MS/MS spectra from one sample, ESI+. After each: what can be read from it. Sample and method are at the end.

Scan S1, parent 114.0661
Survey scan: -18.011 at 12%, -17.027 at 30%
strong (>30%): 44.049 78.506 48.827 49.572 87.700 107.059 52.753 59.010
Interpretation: The ion is C4H8N3O+. Much of the strong signal is not assigned to this ion. Eluted at 362 s. Collision energy 50.

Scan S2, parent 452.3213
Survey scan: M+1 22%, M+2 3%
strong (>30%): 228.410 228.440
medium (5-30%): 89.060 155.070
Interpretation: Best ion formula, uncertain: C22H46NO8+. This scan alone may not settle the call. Much of the strong signal is not assigned to this ion. Eluted at 361 s. Collision energy 50.

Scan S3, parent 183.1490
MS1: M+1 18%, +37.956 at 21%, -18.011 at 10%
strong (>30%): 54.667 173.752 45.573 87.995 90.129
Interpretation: The ion is C10H19N2O+. This scan alone may not settle the call. Much of the strong signal is not assigned to this ion. Eluted at 361 s. Collision energy 50.

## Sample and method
Instrument: Thermo Orbitrap Exploris 240
Run type: blank
Run details: material: Bacterial cells
Study: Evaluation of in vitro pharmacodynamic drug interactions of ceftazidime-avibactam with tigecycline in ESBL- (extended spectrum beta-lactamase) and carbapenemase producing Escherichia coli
